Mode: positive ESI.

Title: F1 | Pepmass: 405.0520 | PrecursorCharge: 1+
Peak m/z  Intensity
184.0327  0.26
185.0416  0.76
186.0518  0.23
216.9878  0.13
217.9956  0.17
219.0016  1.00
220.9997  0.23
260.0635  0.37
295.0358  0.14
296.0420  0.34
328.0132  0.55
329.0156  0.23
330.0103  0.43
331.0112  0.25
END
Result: Ion C24H18ClS2+, likely [M]+ of C24H18ClS2; structure open. Retention time: 14.2 min.
Peaks: m/z 328.0132 C18H13ClS2+• | m/z 296.0420 C18H13ClS+• | m/z 219.0016 C12H8ClS+ loss of C12H10S | m/z 217.9956 C12H7ClS+• | m/z 216.9878 C12H6ClS+ loss of C12H12S | m/z 185.0416 C12H9S+
Structure candidates for C24H18ClS2 [M]+, most likely first: (4-chlorophenyl)-phenyl-(4-phenylsulfanylphenyl)sulfanium, Clc1ccc([S+](c2ccccc2)c2ccc(Sc3ccccc3)cc2)cc1 (0.07) | Clc1cc([S+](c2ccccc2)c2ccccc2)ccc1Sc1ccccc1 (in silico) (0.03) | other (0.90)

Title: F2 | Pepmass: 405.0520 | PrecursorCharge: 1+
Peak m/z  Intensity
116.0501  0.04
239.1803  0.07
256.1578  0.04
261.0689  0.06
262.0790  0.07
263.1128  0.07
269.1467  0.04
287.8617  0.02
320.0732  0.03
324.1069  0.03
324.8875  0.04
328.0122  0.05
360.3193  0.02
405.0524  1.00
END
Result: Best ion formula, uncertain: C24H18ClS2+. A better scan would help confirm this. Retention time: 14.3 min.

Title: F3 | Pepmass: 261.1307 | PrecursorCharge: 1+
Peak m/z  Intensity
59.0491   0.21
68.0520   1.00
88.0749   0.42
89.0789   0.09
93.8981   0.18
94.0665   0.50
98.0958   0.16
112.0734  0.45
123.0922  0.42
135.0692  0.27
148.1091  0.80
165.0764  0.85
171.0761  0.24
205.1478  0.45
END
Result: By mass alone: 98.0958 C6H12N+, 88.0749 C4H10NO+, 59.0491 C3H7O+. Retention time: 14.2 min.

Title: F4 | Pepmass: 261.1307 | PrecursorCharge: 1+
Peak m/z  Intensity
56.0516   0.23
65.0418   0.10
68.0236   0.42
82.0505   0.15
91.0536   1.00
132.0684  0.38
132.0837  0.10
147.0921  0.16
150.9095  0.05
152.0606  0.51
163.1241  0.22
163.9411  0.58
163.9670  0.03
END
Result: By mass alone: 91.0536 C7H7+, 68.0236 C2H2N3+. Retention time: 14.3 min.

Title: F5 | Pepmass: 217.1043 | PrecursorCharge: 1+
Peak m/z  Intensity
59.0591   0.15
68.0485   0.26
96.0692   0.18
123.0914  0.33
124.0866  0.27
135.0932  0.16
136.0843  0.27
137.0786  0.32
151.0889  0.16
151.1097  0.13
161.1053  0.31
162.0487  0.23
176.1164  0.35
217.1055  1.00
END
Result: By mass alone: 124.0866 C6H10N3+, 123.0914 C7H11N2+, 68.0485 C4H6N+. Retention time: 14.3 min.

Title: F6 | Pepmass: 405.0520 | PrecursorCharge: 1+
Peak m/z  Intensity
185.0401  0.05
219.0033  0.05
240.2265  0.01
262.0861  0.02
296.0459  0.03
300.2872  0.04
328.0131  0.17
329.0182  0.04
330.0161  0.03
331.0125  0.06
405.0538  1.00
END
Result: Best ion formula, uncertain: C24H18ClS2+. A better scan would help confirm this. Retention time: 14.2 min.

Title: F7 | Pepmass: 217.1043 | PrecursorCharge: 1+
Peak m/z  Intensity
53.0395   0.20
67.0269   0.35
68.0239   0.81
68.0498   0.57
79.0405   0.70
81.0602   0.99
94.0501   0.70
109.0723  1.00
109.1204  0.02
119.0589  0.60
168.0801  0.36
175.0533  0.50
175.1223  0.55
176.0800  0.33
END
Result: By mass alone: 68.0498 C4H6N+, 68.0239 C2H2N3+. Retention time: 14.2 min.

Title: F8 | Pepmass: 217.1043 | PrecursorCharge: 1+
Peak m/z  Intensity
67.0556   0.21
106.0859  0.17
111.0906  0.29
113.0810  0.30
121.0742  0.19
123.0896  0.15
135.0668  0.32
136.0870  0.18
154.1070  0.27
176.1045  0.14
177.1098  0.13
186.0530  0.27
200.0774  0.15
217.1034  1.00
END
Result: Neutral losses: NH3 to 200.0774. By mass alone: 106.0859 C4H12NO2+. Retention time: 14.3 min.

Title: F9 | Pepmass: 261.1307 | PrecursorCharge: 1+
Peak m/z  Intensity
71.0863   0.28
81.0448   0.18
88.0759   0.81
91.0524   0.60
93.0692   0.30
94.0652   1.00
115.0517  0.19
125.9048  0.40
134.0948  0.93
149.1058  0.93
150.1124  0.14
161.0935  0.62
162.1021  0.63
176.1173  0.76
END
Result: By mass alone: 162.1021 C9H12N3+, 150.1124 C6H16NO3+, 94.0652 C6H8N+, 93.0692 C7H9+, 88.0759 C4H10NO+, 81.0448 C4H5N2+, 71.0863 C5H11+. Retention time: 14.3 min.

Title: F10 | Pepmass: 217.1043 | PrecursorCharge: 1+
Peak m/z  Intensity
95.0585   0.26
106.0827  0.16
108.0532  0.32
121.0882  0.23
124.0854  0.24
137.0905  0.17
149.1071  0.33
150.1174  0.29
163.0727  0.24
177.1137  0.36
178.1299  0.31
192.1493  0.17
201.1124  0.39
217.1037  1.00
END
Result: Neutral losses: 3 H2O to 163.0727. By mass alone: 149.1071 C9H13N2+. Retention time: 14.2 min.

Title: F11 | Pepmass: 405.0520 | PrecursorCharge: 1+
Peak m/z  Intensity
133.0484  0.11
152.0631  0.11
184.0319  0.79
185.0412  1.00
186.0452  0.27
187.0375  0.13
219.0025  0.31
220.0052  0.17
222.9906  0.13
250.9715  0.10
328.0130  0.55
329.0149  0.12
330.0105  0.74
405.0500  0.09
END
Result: Ion C24H18ClS2+, likely [M]+ of C24H18ClS2; structure open. Retention time: 14.3 min.

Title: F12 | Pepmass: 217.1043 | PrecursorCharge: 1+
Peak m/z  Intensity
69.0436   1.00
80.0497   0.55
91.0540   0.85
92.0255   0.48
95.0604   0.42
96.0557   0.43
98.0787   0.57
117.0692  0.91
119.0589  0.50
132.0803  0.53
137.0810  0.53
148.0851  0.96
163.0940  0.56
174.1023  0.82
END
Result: By mass alone: 117.0692 C9H9+, 95.0604 C5H7N2+, 91.0540 C7H7+, 80.0497 C5H6N+. Retention time: 14.2 min.

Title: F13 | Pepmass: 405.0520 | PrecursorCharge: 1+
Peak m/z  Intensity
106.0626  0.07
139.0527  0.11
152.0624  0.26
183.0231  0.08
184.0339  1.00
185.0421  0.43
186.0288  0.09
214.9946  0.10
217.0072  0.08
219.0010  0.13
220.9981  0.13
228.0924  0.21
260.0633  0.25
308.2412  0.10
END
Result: Best ion formula, uncertain: C24H18ClS2+. Retention time: 14.3 min.
Peaks: m/z 228.0924 C18H12+• | m/z 185.0421 C12H9S+ | m/z 184.0339 C12H8S+• | m/z 152.0624 C12H8+•

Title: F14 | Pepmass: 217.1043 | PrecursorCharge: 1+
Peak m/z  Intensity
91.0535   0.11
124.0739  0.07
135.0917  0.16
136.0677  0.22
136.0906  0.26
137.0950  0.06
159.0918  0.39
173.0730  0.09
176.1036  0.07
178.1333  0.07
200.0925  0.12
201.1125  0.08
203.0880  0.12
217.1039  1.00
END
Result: By mass alone: 135.0917 C8H11N2+, 91.0535 C7H7+. Retention time: 14.3 min.

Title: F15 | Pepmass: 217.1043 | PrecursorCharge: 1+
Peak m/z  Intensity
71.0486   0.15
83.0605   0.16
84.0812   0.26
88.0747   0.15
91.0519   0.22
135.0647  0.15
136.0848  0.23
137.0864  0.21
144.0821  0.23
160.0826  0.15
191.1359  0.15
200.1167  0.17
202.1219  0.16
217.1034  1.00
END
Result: By mass alone: 83.0605 C4H7N2+. Retention time: 14.2 min.

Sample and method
Organism or sample type: Tunicata
Acquired on: 6545 Q-TOF LC/MS
Preparation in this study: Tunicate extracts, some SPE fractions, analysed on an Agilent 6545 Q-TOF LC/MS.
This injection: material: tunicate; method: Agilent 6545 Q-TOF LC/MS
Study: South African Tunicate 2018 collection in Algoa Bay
